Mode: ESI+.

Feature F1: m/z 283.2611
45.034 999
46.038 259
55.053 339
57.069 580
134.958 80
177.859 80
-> Low-mass fragments fit 57.069 C4H9+, 45.034 C2H5O+. The spectrum may be mixed. tR 28.3 min. Collision energy 20.

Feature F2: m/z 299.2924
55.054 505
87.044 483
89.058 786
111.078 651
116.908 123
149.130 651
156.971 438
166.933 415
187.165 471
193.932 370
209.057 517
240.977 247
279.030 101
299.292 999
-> Ion formula probably C19H39O2+. This scan alone may not settle the call. Much of the strong signal is not assigned to this ion. tR 28.3 min. Collision energy 20.

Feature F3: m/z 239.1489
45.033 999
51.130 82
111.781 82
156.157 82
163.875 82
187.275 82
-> Likely formula C10H22O6 ([M+H]+, ion C10H23O6+). Class: Organooxygen compounds. This scan alone may not settle the call. (p = 0.86). tR 28.4 min. Collision energy 20.
Annotated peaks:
45.033 C2H5O+
Ranked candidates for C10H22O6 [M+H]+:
pentaethylene glycol, OCCOCCOCCOCCOCCO, p=0.24
something else, p=0.76

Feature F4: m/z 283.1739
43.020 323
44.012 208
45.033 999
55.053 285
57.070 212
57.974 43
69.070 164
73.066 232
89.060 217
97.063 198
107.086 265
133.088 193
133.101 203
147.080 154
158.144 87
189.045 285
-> Likely formula C12H26O7 ([M+H]+, ion C12H27O7+). (p = 0.71). tR 28.5 min. Collision energy 20.
Annotated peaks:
45.033 C2H5O+
55.053 C4H7+
57.070 C4H9+
69.070 C5H9+
89.060 C4H9O2+
97.063 C6H9O+
107.086 C8H11+
133.101 C10H13+
147.080 C10H11O+
Ranked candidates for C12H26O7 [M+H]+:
Hexaethylene glycol, OCCOCCOCCOCCOCCOCCO, p=0.44
something else, p=0.56

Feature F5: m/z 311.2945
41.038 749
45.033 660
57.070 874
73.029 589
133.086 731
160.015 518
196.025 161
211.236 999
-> Low-mass fragments fit 57.070 C4H9+, 45.033 C2H5O+, 41.038 C3H5+. The spectrum may be mixed. tR 28.5 min. Collision energy 20.

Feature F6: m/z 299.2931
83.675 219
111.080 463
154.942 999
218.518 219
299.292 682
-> Composition C19H39O2+; not identified further. This scan alone may not settle the call. Much of the strong signal is not assigned to this ion. tR 28.5 min. Collision energy 20.

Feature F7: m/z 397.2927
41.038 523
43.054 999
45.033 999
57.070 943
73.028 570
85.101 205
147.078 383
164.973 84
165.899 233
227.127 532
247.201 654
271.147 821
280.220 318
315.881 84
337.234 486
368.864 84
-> Formula candidates: C23H41O5+ (53% of fragment height). Top candidate: [M+H]+ of C23H40O5. If C23H41O5+: assigned ions: 227.127 C12H19O4+, 85.101 C6H13+, 73.028 C3H5O2+, 57.070 C4H9+, 45.033 C2H5O+, 43.054 C3H7+, 41.038 C3H5+. tR 28.6 min. Collision energy 20.

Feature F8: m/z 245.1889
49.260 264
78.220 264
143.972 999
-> Ion formula probably C17H25O+. This scan alone may not settle the call. The spectrum may be mixed. tR 28.6 min. Collision energy 20.

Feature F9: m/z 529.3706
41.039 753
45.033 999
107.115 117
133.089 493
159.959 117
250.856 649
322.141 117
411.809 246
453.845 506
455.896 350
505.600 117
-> Low-mass fragments fit 45.033 C2H5O+, 41.039 C3H5+. tR 28.6 min. Collision energy 20.

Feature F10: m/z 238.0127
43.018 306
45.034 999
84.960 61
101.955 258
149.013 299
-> Low-mass fragments fit 45.034 C2H5O+, 43.018 C2H3O+. tR 28.7 min. Collision energy 20.

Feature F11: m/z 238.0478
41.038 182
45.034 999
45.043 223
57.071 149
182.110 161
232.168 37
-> Low-mass fragments fit 45.034 C2H5O+, 41.038 C3H5+. tR 28.7 min. Collision energy 20.

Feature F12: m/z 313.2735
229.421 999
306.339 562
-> Composition C19H37O3+; not identified further. This scan alone may not settle the call. Much of the strong signal is not assigned to this ion. tR 28.7 min. Collision energy 20.

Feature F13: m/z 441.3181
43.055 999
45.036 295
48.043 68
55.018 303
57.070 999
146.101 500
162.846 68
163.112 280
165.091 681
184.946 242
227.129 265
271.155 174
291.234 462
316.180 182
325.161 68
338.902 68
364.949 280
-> Low-mass fragments fit 57.070 C4H9+, 55.018 C3H3O+. tR 28.8 min. Collision energy 20.

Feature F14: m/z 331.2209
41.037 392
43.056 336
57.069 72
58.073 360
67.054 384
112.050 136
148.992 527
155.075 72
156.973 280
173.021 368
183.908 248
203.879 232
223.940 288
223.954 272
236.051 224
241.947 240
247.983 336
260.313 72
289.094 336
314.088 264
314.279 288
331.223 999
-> Low-mass fragments fit 112.050 C4H6N3O+, 67.054 C5H7+. tR 28.8 min. Collision energy 20.

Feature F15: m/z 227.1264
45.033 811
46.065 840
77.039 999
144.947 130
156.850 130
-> Ion formula probably C12H19O4+. This scan alone may not settle the call. (p = 0.88). tR 28.9 min. Collision energy 20.
Annotated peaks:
45.033 C2H5O+
77.039 C6H5+
Ranked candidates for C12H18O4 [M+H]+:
Dibutyl squarate, CCCCOc1c(OCCCC)c(=O)c1=O, p=0.20
CCCCOC(=O)C1=CC(=O)CC(C)(C)O1, p=0.03
something else, p=0.77

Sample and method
Species: Homo sapiens
Acquired on: Bruker TIMS tof MS
Material: urine
Extract: FASP residue (concentrate)
Run details: chromatography: Reversed phase; Bruker Intensity Solo 1.8 C18-2 (2.1 × 100 mm 1.8 μm 90 Å)
Data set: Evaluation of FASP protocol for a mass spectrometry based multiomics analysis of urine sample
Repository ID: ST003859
